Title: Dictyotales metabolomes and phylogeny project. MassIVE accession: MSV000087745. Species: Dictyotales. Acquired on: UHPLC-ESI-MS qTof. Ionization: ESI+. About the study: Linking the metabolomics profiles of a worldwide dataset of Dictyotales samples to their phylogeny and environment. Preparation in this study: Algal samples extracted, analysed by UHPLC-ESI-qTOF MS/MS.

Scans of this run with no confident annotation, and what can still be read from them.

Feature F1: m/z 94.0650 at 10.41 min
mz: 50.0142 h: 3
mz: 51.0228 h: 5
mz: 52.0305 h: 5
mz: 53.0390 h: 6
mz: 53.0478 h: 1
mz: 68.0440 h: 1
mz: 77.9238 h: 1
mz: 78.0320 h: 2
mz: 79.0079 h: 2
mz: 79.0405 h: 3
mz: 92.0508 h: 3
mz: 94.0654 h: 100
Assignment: Composition C6H8N+; not identified further. A better scan would help confirm this.
Peak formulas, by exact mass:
  94.0654 = C6H8N+ (precursor)
  53.0390 = C4H5+ loss of C2H3N
  51.0228 = C4H3+ loss of C2H5N
  50.0142 = C4H2+•

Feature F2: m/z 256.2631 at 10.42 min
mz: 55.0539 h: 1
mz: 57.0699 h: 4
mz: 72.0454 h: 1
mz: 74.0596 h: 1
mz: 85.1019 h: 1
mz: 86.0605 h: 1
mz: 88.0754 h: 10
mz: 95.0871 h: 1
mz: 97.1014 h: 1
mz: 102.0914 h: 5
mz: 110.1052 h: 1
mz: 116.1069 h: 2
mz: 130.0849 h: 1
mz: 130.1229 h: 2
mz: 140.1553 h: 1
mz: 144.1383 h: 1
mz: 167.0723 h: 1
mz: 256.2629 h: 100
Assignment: [M+H]+ of C16H33NO; probably Palmitamide, CCCCCCCCCCCCCCCC(N)=O or a near isomer. Likely class: Fatty Acyls.
Peak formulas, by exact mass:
  256.2629 = C16H34NO+ (precursor)
  144.1383 = C8H18NO+
  130.1229 = C7H16NO+
  116.1069 = C6H14NO+
  102.0914 = C5H12NO+
  97.1014 = C7H13+
  88.0754 = C4H10NO+
  86.0605 = C4H8NO+
  85.1019 = C6H13+
  74.0596 = C3H8NO+
  57.0699 = C4H9+
  55.0539 = C4H7+
Candidates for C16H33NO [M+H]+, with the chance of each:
  Palmitamide, CCCCCCCCCCCCCCCC(N)=O, p=74%
  none of these, p=26%

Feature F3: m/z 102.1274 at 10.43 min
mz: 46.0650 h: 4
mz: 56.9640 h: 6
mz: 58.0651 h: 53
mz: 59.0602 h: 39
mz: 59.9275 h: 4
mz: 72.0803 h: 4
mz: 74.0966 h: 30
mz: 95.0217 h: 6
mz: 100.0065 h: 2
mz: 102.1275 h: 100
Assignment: Tentatively Triethylamine, CCN(CC)CC (C6H15N, [M+H]+). Likely class: Organonitrogen compounds. A better scan would help confirm this.
Peak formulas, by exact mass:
  102.1275 = C6H16N+ (precursor)
  74.0966 = C4H12N+ loss of C2H4
  72.0803 = C4H10N+ loss of C2H6
  58.0651 = C3H8N+ loss of C3H8
  46.0650 = C2H8N+ loss of C4H8
Candidates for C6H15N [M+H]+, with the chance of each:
  Triethylamine, CCN(CC)CC, p=63%
  none of these, p=37%

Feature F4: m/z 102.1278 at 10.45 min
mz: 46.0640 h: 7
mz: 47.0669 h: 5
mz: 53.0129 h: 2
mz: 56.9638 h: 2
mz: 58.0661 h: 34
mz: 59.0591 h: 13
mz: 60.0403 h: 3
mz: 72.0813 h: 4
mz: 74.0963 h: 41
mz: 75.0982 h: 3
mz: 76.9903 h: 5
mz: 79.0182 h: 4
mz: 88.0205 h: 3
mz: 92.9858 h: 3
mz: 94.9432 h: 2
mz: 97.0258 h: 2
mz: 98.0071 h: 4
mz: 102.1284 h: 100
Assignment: Tentatively Triethylamine, CCN(CC)CC (C6H15N, [M+H]+). A better scan would help confirm this.
Peak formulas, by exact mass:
  102.1284 = C6H16N+ (precursor)
  74.0963 = C4H12N+ loss of C2H4
  72.0813 = C4H10N+ loss of C2H6
  58.0661 = C3H8N+ loss of C3H8
Candidates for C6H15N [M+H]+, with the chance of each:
  Triethylamine, CCN(CC)CC, p=61%
  none of these, p=39%

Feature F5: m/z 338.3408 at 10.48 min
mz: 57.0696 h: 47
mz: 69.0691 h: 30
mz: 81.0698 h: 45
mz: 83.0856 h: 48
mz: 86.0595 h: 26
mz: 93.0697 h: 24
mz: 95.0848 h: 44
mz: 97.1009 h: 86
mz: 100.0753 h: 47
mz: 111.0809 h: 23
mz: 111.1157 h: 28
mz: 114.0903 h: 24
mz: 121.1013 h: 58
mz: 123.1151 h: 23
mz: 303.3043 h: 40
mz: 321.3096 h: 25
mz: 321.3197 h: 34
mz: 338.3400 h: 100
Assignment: Likely the lipid FA 22:1 amide (C22H43NO, [M+H]+).
Peak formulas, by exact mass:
  338.3400 = C22H44NO+ (precursor)
  303.3043 = C22H39+ loss of H2O + NH3
  121.1013 = C9H13+
  111.0809 = C7H11O+
  100.0753 = C5H10NO+
  97.1009 = C7H13+
  95.0848 = C7H11+
  93.0697 = C7H9+
  86.0595 = C4H8NO+
  83.0856 = C6H11+
  81.0698 = C6H9+
  69.0691 = C5H9+
  57.0696 = C4H9+

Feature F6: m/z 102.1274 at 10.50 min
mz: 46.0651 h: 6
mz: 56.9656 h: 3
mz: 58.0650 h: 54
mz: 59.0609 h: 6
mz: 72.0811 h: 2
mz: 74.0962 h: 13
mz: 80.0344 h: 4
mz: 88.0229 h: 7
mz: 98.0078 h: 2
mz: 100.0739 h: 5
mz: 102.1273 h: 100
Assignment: Tentatively Triethylamine, CCN(CC)CC (C6H15N, [M+H]+). A better scan would help confirm this.
Peak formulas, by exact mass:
  102.1273 = C6H16N+ (precursor)
  74.0962 = C4H12N+ loss of C2H4
  72.0811 = C4H10N+ loss of C2H6
  58.0650 = C3H8N+ loss of C3H8
  46.0651 = C2H8N+ loss of C4H8
Candidates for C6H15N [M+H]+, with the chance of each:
  Triethylamine, CCN(CC)CC, p=61%
  none of these, p=39%

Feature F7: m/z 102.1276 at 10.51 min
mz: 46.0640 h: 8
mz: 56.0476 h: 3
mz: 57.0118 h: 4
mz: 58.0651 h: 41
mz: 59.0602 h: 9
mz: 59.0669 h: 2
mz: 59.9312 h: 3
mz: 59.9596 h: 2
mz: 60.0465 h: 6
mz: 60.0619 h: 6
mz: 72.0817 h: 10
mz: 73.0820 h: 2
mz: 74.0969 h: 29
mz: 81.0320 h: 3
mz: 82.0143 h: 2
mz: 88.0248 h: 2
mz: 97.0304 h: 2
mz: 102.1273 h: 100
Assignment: Tentatively Triethylamine, CCN(CC)CC (C6H15N, [M+H]+). A better scan would help confirm this.
Peak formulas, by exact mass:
  102.1273 = C6H16N+ (precursor)
  74.0969 = C4H12N+ loss of C2H4
  72.0817 = C4H10N+ loss of C2H6
  58.0651 = C3H8N+ loss of C3H8
Candidates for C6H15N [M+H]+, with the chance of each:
  Triethylamine, CCN(CC)CC, p=61%
  none of these, p=39%

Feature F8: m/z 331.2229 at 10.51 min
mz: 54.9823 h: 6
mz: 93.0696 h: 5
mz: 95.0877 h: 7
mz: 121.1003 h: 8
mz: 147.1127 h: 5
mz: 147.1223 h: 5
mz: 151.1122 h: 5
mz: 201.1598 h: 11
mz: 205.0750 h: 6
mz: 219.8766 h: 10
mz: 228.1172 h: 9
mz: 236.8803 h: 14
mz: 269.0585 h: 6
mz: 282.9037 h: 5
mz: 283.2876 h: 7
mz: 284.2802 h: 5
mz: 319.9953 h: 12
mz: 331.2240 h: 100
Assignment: Tentative composition C19H32NaO3+. Another ion of the same compound would help confirm this.

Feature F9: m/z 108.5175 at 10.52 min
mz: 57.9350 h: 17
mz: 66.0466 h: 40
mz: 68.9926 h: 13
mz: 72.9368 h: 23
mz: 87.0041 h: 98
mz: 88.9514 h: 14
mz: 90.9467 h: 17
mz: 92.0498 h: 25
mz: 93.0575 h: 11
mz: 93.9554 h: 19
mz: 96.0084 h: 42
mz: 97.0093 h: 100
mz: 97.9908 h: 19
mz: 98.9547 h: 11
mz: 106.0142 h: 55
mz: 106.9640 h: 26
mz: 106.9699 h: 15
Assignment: No formula scored well. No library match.

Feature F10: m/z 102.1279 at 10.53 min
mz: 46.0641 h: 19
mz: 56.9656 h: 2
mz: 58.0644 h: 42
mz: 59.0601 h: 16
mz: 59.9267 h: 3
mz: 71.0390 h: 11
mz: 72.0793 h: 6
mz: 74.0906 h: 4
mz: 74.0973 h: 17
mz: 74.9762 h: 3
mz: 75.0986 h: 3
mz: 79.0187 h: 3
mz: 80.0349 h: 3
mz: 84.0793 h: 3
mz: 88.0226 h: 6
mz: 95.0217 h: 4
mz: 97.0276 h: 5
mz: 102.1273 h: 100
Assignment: Tentatively Triethylamine, CCN(CC)CC (C6H15N, [M+H]+).
Peak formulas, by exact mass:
  102.1273 = C6H16N+ (precursor)
  74.0973 = C4H12N+ loss of C2H4
  58.0644 = C3H8N+ loss of C3H8
  46.0641 = C2H8N+ loss of C4H8
Candidates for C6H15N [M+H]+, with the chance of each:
  Triethylamine, CCN(CC)CC, p=64%
  none of these, p=36%

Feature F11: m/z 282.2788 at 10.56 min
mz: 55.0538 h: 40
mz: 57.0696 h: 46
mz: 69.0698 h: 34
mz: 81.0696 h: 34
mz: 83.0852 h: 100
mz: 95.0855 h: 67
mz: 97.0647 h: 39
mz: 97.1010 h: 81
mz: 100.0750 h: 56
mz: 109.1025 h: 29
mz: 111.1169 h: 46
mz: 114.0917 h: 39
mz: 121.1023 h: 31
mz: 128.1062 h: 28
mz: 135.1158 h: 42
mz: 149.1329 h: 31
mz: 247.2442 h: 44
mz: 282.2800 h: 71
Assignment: A weak lead: FA 18:1 amide, C18H35NO, [M+H]+.
Peak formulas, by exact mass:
  282.2800 = C18H36NO+ (precursor)
  149.1329 = C11H17+
  128.1062 = C7H14NO+
  114.0917 = C6H12NO+
  111.1169 = C8H15+
  100.0750 = C5H10NO+
  97.1010 = C7H13+
  97.0647 = C6H9O+
  95.0855 = C7H11+
  83.0852 = C6H11+
  81.0696 = C6H9+
  69.0698 = C5H9+
  57.0696 = C4H9+
  55.0538 = C4H7+

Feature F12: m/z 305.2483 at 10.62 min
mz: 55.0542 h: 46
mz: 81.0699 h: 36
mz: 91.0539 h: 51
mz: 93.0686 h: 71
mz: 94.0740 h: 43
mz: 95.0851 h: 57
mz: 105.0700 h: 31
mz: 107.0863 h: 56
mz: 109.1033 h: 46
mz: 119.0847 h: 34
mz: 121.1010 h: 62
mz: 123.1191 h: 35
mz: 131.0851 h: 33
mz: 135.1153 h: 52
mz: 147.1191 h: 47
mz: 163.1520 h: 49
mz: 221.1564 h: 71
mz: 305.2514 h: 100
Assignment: By mass alone: 131.0851 C10H11+, 121.1010 C9H13+, 119.0847 C9H11+, 107.0863 C8H11+, 105.0700 C8H9+, 95.0851 C7H11+, 91.0539 C7H7+, 81.0699 C6H9+, 55.0542 C4H7+. No formula scored well. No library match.

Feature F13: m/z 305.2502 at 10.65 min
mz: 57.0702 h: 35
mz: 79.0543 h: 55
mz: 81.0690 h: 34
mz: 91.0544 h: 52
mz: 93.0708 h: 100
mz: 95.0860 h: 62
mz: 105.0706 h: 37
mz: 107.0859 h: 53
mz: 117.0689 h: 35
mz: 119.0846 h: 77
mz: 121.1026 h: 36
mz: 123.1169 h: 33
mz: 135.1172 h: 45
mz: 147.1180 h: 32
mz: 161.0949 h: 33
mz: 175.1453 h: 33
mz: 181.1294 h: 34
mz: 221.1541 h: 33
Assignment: By mass alone: 105.0706 C8H9+, 95.0860 C7H11+, 93.0708 C7H9+, 91.0544 C7H7+, 81.0690 C6H9+, 79.0543 C6H7+, 57.0702 C4H9+. No formula scored well. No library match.

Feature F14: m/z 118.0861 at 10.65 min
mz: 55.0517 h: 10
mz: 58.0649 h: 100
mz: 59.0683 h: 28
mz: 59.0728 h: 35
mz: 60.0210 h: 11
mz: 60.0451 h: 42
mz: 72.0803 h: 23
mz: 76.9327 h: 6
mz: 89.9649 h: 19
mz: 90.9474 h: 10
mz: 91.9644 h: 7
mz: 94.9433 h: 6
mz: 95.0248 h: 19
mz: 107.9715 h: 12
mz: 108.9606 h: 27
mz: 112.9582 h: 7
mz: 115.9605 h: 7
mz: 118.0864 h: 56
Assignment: Mass differences fit CH2O2 to 72.0803, C2H4O2 to 58.0649. By mass alone: 72.0803 C4H10N+, 60.0451 C2H6NO+, 58.0649 C3H8N+. Candidate ion formulas, none certain: C5H12NO2+ (score 0.39, explains 38%). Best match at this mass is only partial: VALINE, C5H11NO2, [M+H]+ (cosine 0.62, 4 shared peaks).

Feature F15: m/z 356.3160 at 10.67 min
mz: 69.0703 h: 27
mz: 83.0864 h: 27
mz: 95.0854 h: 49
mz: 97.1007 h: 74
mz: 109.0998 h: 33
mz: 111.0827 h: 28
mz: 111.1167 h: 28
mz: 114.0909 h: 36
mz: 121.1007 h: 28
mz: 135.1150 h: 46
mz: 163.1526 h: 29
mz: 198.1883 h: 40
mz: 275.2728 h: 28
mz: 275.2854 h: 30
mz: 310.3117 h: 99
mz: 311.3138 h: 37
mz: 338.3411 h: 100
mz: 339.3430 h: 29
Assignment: Tentative composition C21H42NO3+.

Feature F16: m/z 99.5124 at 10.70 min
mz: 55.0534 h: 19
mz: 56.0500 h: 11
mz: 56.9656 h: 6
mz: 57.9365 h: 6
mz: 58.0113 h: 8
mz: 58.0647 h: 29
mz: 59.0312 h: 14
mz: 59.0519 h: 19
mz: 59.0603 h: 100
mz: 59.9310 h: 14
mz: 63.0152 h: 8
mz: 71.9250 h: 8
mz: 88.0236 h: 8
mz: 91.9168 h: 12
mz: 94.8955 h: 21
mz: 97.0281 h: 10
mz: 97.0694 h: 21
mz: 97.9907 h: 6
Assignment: No formula scored well. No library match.

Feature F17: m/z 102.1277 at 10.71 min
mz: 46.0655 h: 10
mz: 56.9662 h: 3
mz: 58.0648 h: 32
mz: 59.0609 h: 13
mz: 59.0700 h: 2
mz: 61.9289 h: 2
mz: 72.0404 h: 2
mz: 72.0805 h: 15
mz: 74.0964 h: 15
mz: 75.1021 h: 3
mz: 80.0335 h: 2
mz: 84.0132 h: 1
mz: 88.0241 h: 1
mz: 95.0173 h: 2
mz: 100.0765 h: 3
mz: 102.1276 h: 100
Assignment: Tentatively Triethylamine, CCN(CC)CC (C6H15N, [M+H]+). A better scan would help confirm this.
Peak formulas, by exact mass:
  102.1276 = C6H16N+ (precursor)
  74.0964 = C4H12N+ loss of C2H4
  72.0805 = C4H10N+ loss of C2H6
  58.0648 = C3H8N+ loss of C3H8
  46.0655 = C2H8N+ loss of C4H8
Candidates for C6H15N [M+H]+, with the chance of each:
  Triethylamine, CCN(CC)CC, p=63%
  none of these, p=37%

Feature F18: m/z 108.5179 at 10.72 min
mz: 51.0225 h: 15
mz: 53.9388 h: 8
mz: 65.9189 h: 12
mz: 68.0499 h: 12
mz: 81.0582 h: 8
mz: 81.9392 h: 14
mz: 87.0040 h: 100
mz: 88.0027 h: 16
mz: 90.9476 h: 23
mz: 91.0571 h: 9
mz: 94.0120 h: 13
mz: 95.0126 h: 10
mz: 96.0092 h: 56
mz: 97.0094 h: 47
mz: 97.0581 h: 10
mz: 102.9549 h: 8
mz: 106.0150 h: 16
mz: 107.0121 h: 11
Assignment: No formula scored well. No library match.

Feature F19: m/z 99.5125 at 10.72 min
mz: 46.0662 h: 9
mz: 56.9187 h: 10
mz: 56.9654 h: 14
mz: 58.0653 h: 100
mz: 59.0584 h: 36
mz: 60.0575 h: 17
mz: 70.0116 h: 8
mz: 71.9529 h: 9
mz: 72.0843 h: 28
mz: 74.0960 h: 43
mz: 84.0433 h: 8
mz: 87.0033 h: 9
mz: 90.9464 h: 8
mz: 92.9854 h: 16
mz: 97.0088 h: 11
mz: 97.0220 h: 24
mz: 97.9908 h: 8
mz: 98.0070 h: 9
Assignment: No formula scored well. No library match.

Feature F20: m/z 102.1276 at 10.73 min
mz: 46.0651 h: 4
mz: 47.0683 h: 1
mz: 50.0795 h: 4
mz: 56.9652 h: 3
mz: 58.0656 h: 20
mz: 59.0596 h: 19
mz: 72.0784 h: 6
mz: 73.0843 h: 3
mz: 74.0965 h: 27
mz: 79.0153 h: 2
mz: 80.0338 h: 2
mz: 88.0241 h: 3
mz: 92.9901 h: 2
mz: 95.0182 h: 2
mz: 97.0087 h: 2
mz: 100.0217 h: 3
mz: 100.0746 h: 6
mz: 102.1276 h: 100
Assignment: Tentatively Triethylamine, CCN(CC)CC (C6H15N, [M+H]+). A better scan would help confirm this.
Peak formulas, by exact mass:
  102.1276 = C6H16N+ (precursor)
  74.0965 = C4H12N+ loss of C2H4
  58.0656 = C3H8N+ loss of C3H8
  46.0651 = C2H8N+ loss of C4H8
Candidates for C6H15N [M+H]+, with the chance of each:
  Triethylamine, CCN(CC)CC, p=63%
  none of these, p=37%

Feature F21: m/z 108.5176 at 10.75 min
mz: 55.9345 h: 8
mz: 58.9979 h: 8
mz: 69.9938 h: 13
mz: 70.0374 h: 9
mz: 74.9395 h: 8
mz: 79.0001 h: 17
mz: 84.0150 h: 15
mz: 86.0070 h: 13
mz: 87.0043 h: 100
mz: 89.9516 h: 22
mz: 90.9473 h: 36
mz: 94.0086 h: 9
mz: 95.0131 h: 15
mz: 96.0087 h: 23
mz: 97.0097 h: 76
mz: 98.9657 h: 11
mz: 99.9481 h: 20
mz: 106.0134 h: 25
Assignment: No formula scored well. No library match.

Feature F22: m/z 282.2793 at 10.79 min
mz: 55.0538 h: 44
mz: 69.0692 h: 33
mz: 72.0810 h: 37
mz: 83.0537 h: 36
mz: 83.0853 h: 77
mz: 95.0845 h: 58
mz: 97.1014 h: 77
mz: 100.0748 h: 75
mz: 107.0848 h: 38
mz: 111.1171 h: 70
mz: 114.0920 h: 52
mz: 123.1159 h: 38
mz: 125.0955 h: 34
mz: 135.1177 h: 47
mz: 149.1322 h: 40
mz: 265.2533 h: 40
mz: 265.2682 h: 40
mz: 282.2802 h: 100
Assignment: A weak lead: FA 18:1 amide, C18H35NO, [M+H]+.
Peak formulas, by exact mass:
  282.2802 = C18H36NO+ (precursor)
  265.2533 = C18H33O+ loss of NH3
  149.1322 = C11H17+
  135.1177 = C10H15+
  125.0955 = C8H13O+
  123.1159 = C9H15+
  114.0920 = C6H12NO+
  111.1171 = C8H15+
  107.0848 = C8H11+
  100.0748 = C5H10NO+
  97.1014 = C7H13+
  83.0853 = C6H11+
  72.0810 = C4H10N+
  69.0692 = C5H9+
  55.0538 = C4H7+

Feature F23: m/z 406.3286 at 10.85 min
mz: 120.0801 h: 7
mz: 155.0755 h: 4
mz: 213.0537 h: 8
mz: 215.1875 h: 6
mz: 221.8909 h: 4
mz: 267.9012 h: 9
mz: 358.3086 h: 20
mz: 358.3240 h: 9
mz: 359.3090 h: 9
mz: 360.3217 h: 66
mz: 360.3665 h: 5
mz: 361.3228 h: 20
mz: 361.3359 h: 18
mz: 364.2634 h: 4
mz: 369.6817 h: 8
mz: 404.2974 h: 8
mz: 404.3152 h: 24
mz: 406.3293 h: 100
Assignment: Tentative composition C25H44NO3+. A better scan would help confirm this.

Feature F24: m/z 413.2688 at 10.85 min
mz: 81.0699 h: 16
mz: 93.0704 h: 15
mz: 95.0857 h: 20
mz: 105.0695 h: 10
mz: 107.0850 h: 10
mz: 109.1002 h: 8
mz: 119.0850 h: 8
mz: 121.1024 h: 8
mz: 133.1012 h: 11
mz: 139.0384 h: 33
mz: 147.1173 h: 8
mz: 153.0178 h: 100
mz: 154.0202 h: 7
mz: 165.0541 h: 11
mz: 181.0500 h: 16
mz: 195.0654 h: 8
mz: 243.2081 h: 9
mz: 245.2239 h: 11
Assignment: Tentatively Moniliferanone B, CCCCCC=CCC=CCC=CCC=CCCCC(=O)c1c(O)cc(O)cc1O or a related isomer (C26H36O4, [M+H]+).
Peak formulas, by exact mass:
  195.0654 = C10H11O4+
  181.0500 = C9H9O4+
  165.0541 = C9H9O3+
  153.0178 = C7H5O4+
  147.1173 = C11H15+
  139.0384 = C7H7O3+
  133.1012 = C10H13+
  119.0850 = C9H11+
  109.1002 = C8H13+
  107.0850 = C8H11+
  105.0695 = C8H9+
  95.0857 = C7H11+
  93.0704 = C7H9+
  81.0699 = C6H9+
Candidates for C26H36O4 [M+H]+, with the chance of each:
  Moniliferanone B, CCCCCC=CCC=CCC=CCC=CCCCC(=O)c1c(O)cc(O)cc1O, p=62%
  none of these, p=38%

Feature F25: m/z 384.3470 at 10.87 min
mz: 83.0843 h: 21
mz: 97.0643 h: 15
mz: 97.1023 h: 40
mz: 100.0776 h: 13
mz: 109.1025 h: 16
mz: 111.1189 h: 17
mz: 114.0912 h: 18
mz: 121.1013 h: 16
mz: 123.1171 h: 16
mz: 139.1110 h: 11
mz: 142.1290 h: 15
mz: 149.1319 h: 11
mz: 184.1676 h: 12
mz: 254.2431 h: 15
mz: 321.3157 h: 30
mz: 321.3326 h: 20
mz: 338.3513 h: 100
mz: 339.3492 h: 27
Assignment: Tentative composition C23H46NO3+.
